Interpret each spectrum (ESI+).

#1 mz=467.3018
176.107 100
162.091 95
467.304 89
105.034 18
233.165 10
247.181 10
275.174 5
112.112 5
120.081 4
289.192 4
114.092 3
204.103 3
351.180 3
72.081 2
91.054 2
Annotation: Ion formula probably C27H39N4O3+. Elutes at 205 s.
Fragment ions: 105.034 C7H5O+ | 112.112 C7H14N+ | 120.081 C8H10N+ | 162.091 C10H12NO+ | 176.107 C11H14NO+ | 233.165 C14H21N2O+ | 247.181 C15H23N2O+ | 467.304 C27H39N4O3+ precursor

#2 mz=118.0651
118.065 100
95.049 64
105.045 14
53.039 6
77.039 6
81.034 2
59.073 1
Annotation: Ion formula probably C8H8N+. Elutes at 206 s.

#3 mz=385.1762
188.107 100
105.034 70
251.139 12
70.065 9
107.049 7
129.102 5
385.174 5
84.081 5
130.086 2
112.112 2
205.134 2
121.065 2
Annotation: C21H25N2O5+; most likely C21H24N2O5 as [M+H]+. No structure assigned. Elutes at 208 s.
Ranked candidates for C21H24N2O5 [M+H]+: CCCN(C(=O)c1ccc(C(=O)O)o1)C1CCN(C(=O)c2ccccc2)CC1: 0.09 | CCCN(C(=O)c1cc(C(=O)O)co1)C1CCN(C(=O)c2ccccc2)CC1: 0.07 | other: 0.84
Fragment ions: 70.065 C4H8N+ | 84.081 C5H10N+ | 105.034 C7H5O+ | 107.049 C7H7O+ | 129.102 C6H13N2O+ | 188.107 C12H14NO+ (loss of C9H11NO4) | 251.139 C13H19N2O3+ (loss of C8H6O2) | 385.174 C21H25N2O5+ precursor

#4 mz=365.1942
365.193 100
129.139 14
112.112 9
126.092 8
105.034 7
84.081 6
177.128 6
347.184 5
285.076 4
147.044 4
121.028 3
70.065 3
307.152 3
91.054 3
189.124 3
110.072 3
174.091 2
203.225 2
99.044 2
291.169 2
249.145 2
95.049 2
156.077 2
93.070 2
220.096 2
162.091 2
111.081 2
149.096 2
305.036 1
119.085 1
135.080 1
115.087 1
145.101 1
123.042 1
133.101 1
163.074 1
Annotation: Neutral losses: H2O to 347.184. By mass alone: 156.077 C6H10N3O2+, 149.096 C10H13O+, 145.101 C11H13+, 135.080 C9H11O+, 133.101 C10H13+, 129.139 C7H17N2+, 126.092 C7H12NO+, 119.085 C9H11+, 115.087 C5H11N2O+, 112.112 C7H14N+, 111.081 C7H11O+, 110.072 C5H8N3+, 99.044 C5H7O2+, 95.049 C6H7O+, 93.070 C7H9+, 91.054 C7H7+, 84.081 C5H10N+, 70.065 C4H8N+. Often a marker: 110.072 (histidine immonium), 91.054 (benzyl or tropylium), 84.081 (lysine or pipecolate immonium); isomers are possible. Formula: undetermined. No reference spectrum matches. Elutes at 210 s.

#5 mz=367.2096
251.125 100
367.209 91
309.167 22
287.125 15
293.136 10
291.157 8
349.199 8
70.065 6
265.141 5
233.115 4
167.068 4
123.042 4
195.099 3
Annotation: C18H32NaO6+; most likely C18H32O6 as [M+Na]+. No structure assigned. Elutes at 211 s.
Fragment ions: 233.115 C12H18NaO3+ (loss of C6H14O3) | 251.125 C12H20NaO4+ (loss of C6H12O2) | 265.141 C13H22NaO4+ (loss of C5H10O2) | 291.157 C15H24NaO4+ (loss of C3H8O2) | 293.136 C14H22NaO5+ (loss of C4H10O) | 309.167 C15H26NaO5+ (loss of C3H6O) | 349.199 C18H30NaO5+ (loss of H2O) | 367.209 C18H32NaO6+ precursor

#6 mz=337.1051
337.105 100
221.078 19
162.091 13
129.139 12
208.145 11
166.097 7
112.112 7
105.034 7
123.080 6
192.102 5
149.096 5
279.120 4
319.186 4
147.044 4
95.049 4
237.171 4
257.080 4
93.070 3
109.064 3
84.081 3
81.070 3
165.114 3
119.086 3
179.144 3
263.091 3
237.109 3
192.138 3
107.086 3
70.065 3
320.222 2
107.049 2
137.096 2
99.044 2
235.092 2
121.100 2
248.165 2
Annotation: By mass alone: 166.097 C8H12N3O+, 165.114 C8H13N4+, 149.096 C10H13O+, 137.096 C9H13O+, 129.139 C7H17N2+, 123.080 C8H11O+, 119.086 C9H11+, 112.112 C7H14N+, 109.064 C7H9O+, 107.086 C8H11+, 107.049 C7H7O+, 99.044 C5H7O2+, 95.049 C6H7O+, 93.070 C7H9+, 84.081 C5H10N+, 81.070 C6H9+, 70.065 C4H8N+. Often a marker: 84.081 (lysine or pipecolate immonium); isomers are possible. Formula: undetermined. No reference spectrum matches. Elutes at 212 s.

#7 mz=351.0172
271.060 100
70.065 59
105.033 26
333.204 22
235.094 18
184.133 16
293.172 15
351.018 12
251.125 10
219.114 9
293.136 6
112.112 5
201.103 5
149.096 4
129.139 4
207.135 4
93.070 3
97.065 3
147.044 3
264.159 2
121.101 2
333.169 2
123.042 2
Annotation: Neutral losses: SO3 to 271.060. By mass alone: 70.065 C4H8N+. Often a marker: 70.065 (proline immonium); isomers are possible. Formula: undetermined. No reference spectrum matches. Elutes at 213 s.

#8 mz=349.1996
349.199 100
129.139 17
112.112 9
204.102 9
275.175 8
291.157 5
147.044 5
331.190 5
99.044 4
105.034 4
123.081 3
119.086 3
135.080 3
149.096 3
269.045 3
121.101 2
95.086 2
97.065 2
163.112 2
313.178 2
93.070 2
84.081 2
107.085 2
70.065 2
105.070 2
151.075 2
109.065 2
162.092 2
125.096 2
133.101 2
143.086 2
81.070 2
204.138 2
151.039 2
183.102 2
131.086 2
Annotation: Neutral losses: H2O to 331.190, 2 H2O to 313.178. By mass alone: 163.112 C11H15O+, 149.096 C10H13O+, 143.086 C11H11+, 135.080 C9H11O+, 133.101 C10H13+, 131.086 C10H11+, 129.139 C7H17N2+, 125.096 C8H13O+, 123.081 C8H11O+, 121.101 C9H13+, 119.086 C9H11+, 112.112 C7H14N+, 109.065 C7H9O+, 107.085 C8H11+, 105.070 C8H9+, 99.044 C5H7O2+, 97.065 C6H9O+, 95.086 C7H11+, 93.070 C7H9+, 84.081 C5H10N+, 81.070 C6H9+, 70.065 C4H8N+. Formula: undetermined. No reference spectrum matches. Elutes at 216 s.

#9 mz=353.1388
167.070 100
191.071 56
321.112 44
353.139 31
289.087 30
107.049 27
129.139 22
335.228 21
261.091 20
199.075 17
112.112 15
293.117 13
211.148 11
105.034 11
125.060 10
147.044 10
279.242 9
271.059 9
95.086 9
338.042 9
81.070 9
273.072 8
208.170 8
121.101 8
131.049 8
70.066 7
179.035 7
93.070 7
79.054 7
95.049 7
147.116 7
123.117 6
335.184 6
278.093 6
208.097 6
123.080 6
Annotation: Ion formula probably C21H21O5+. Elutes at 216 s.
Fragment ions: 79.054 C6H7+ | 81.070 C6H9+ | 93.070 C7H9+ | 95.049 C6H7O+ | 95.086 C7H11+ | 105.034 C7H5O+ | 107.049 C7H7O+ | 121.101 C9H13+ | 123.080 C8H11O+ | 123.117 C9H15+ | 125.060 C7H9O2+ | 131.049 C9H7O+ | 147.044 C9H7O2+ | 147.116 C11H15+ | 167.070 C9H11O3+ (loss of C12H10O2) | 191.071 C11H11O3+ (loss of C10H10O2) | 199.075 C13H11O2+ (loss of C8H10O3) | 261.091 C18H13O2+ (loss of C3H8O3) | 289.087 C19H13O3+ (loss of C2H8O2) | 293.117 C19H17O3+ (loss of C2H4O2) | 321.112 C20H17O4+ (loss of CH4O) | 353.139 C21H21O5+ precursor

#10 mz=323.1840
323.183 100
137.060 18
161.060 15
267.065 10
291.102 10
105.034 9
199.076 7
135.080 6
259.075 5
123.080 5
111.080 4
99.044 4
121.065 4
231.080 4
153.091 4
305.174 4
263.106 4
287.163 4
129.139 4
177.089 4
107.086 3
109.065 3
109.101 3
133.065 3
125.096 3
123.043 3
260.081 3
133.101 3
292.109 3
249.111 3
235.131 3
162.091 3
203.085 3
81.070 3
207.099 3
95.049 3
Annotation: Neutral losses: H2O to 305.174, 2 H2O to 287.163. By mass alone: 153.091 C9H13O2+, 135.080 C9H11O+, 133.101 C10H13+, 129.139 C7H17N2+, 125.096 C8H13O+, 123.080 C8H11O+, 121.065 C8H9O+, 111.080 C7H11O+, 109.101 C8H13+, 109.065 C7H9O+, 107.086 C8H11+, 99.044 C5H7O2+, 95.049 C6H7O+, 81.070 C6H9+. Formula: undetermined. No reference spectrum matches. Elutes at 216 s.

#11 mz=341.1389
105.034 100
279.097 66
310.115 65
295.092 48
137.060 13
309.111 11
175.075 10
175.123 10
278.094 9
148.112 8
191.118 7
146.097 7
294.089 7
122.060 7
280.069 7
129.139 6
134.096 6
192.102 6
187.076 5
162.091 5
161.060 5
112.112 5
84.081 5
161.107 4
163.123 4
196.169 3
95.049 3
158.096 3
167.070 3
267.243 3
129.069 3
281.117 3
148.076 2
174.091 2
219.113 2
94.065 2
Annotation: Ion formula probably C20H21O5+. A better scan would help confirm this. Much of the strong signal is not assigned to this ion. Elutes at 217 s.

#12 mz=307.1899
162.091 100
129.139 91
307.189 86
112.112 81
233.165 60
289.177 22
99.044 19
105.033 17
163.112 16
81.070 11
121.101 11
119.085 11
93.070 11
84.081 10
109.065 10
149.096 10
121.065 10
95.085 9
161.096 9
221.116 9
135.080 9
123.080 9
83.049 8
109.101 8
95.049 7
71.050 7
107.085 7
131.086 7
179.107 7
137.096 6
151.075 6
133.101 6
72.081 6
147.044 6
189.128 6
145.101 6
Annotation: By mass alone: 163.112 C11H15O+, 149.096 C10H13O+, 145.101 C11H13+, 137.096 C9H13O+, 135.080 C9H11O+, 133.101 C10H13+, 131.086 C10H11+, 129.139 C7H17N2+, 123.080 C8H11O+, 121.101 C9H13+, 121.065 C8H9O+, 119.085 C9H11+, 112.112 C7H14N+, 109.101 C8H13+, 109.065 C7H9O+, 107.085 C8H11+, 99.044 C5H7O2+, 95.085 C7H11+, 95.049 C6H7O+, 93.070 C7H9+, 84.081 C5H10N+, 83.049 C5H7O+, 81.070 C6H9+, 72.081 C4H10N+, 71.050 C4H7O+. Formula: undetermined. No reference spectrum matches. Elutes at 217 s.

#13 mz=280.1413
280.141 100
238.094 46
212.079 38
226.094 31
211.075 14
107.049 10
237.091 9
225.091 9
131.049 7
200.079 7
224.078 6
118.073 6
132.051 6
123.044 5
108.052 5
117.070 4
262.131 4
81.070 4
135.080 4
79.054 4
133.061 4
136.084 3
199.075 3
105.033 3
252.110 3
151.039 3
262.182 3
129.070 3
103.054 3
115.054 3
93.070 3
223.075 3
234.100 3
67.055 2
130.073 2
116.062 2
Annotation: Neutral losses: C3H6 to 238.094, C4H8 to 224.078, C5H8 to 212.079. By mass alone: 135.080 C9H11O+, 129.070 C10H9+, 117.070 C9H9+, 115.054 C9H7+, 107.049 C7H7O+, 103.054 C8H7+, 93.070 C7H9+, 81.070 C6H9+, 79.054 C6H7+, 67.055 C5H7+. Formula: undetermined. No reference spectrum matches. Elutes at 218 s.

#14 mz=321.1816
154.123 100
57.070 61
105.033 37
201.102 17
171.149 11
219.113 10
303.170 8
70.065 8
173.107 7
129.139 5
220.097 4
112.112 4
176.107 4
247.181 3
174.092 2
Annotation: C17H25N2O4+; most likely C17H24N2O4 as [M+H]+. No structure assigned. Elutes at 219 s.
Fragment ions: 57.070 C4H9+ | 70.065 C4H8N+ | 105.033 C7H5O+ | 129.139 C7H17N2+ (loss of C10H8O4) | 154.123 C9H16NO+ (loss of C8H9NO3) | 171.149 C9H19N2O+ (loss of C8H6O3) | 173.107 C11H13N2+ (loss of C6H12O4) | 201.102 C12H13N2O+ (loss of C5H12O3) | 219.113 C12H15N2O2+ (loss of C5H10O2) | 220.097 C12H14NO3+ (loss of C5H11NO) | 303.170 C17H23N2O3+ (loss of H2O)

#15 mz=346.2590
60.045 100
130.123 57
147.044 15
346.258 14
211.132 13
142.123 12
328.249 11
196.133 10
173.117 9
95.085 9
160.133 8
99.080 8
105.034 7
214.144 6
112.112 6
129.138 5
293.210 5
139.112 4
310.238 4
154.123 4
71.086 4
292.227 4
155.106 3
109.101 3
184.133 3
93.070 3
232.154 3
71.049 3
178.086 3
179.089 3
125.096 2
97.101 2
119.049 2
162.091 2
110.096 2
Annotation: C18H36NO5+; most likely C18H35NO5 as [M+H]+. No structure assigned. A better scan would help confirm this. Elutes at 221 s.
Fragment ions: 60.045 C2H6NO+ | 95.085 C7H11+ | 99.080 C6H11O+ | 105.034 C7H5O+ | 112.112 C7H14N+ | 130.123 C7H16NO+ | 139.112 C9H15O+ | 142.123 C8H16NO+ | 147.044 C9H7O2+ (loss of C9H29NO3) | 154.123 C9H16NO+ (loss of C9H20O4) | 160.133 C8H18NO2+ (loss of C10H18O3) | 173.117 C9H17O3+ (loss of C9H19NO2) | 214.144 C11H20NO3+ (loss of C7H16O2) | 293.210 C18H29O3+ (loss of 2 H2O + NH3) | 310.238 C18H32NO3+ (loss of 2 H2O) | 328.249 C18H34NO4+ (loss of H2O) | 346.258 C18H36NO5+ precursor

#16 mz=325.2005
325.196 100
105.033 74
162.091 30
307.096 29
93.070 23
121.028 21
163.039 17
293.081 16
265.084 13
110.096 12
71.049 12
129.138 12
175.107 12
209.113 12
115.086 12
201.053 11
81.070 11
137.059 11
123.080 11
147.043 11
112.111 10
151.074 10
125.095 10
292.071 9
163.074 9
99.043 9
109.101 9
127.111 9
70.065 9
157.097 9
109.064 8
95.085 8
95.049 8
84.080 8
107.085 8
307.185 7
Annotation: By mass alone: 110.096 C7H12N+, 109.064 C7H9O+, 95.085 C7H11+, 95.049 C6H7O+, 93.070 C7H9+, 84.080 C5H10N+, 81.070 C6H9+, 71.049 C4H7O+, 70.065 C4H8N+. Formula: undetermined. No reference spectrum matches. Elutes at 226 s.

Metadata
Source given for the study: environmental samples
Mass spectrometer: Q Exactive
Run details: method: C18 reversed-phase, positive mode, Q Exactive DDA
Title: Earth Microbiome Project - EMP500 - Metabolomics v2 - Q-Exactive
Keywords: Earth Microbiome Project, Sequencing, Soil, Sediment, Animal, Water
